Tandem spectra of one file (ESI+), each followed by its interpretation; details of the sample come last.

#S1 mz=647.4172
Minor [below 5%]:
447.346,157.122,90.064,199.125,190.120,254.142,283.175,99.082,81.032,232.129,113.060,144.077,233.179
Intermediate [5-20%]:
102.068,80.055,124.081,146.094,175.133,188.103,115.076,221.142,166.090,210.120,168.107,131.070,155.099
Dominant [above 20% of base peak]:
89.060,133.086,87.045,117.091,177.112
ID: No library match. No formula scored well. Fragments with one fitting formula: 89.060 C4H9O2+, 87.045 C4H7O2+. Observed at 5.4 min.

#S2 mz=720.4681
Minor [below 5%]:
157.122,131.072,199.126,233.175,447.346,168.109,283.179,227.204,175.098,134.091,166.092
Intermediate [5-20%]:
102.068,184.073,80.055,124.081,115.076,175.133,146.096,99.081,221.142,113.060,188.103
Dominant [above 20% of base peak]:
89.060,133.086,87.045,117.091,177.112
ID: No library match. Formula candidates: C40H66NO10+ 0.51. Assuming C40H66NO10+: fragments: 233.175 C12H25O4+, 175.133 C9H19O3+, 157.122 C9H17O2+, 117.091 C6H13O2+, 115.076 C6H11O2+, 113.060 C6H9O2+, 99.081 C6H11O+, 87.045 C4H7O2+. Observed at 5.4 min.

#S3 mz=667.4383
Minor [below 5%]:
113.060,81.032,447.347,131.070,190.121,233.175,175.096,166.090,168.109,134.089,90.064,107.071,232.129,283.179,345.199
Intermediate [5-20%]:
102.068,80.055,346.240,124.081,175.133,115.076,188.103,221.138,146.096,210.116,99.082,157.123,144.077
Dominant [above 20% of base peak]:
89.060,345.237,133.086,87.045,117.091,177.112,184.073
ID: Ion formula probably C33H65NO10P+. What was isolated is the M+1 isotope of that ion. Confidence 0.57. Observed at 5.5 min.

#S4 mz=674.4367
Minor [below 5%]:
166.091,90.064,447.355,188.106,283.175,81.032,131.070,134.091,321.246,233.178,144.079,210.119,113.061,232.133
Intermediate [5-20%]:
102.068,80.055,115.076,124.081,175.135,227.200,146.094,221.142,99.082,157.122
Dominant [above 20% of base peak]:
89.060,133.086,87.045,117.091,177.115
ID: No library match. No formula scored well. Fragments with one fitting formula: 117.091 C6H13O2+, 115.076 C6H11O2+, 89.060 C4H9O2+, 87.045 C4H7O2+. Observed at 5.5 min.

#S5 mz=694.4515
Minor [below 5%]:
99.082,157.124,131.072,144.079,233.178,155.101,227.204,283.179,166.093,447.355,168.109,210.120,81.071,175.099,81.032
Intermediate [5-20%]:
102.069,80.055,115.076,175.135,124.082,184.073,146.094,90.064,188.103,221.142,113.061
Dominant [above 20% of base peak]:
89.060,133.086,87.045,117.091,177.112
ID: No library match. Formula candidates: C38H64NO10+ 0.57. Assuming C38H64NO10+: peaks explained: 117.091 C6H13O2+, 115.076 C6H11O2+, 87.045 C4H7O2+. Observed at 5.5 min.

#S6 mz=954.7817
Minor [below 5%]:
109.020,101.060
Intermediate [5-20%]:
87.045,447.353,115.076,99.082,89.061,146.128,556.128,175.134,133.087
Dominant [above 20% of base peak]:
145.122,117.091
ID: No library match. No formula scored well. Fragments with one fitting formula: 133.087 C6H13O3+, 117.091 C6H13O2+, 115.076 C6H11O2+, 89.061 C4H9O2+. Observed at 6.0 min.

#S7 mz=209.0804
Minor [below 5%]:
93.071,81.071 [C6H9+],121.102 [C9H13+ (C2O4 lost)],190.937,121.066 [C8H9O+ (C3H4O3 lost)],153.092 [C9H13O2+ (C2O2 lost)],84.961,95.086 [C7H11+],95.050 [C6H7O+],191.072,109.066,103.055,109.103,151.077,119.087,149.097,105.071
Intermediate [5-20%]:
192.105,177.055 [C10H9O3+ (CH4O lost)],209.084 [precursor],200.921,99.046,185.931,151.114,133.103,107.086 [C8H11+],123.082 [C8H11O+ (C3H2O3 lost)]
Dominant [above 20% of base peak]:
149.060 [C9H9O2+ (C2H4O2 lost)],105.034 [C7H5O+],203.938
ID: Ion C11H13O4+, likely [M+H]+ of C11H12O4; structure open. Confidence 0.78. Observed at 8.7 min.

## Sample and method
Listed for the study as a whole: Homo sapiens, environmental samples
Acquired on: Orbitrap (Q-Exactive)
Study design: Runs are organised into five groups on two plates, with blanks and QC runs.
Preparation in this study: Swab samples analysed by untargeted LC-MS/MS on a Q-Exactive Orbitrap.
Material: swab
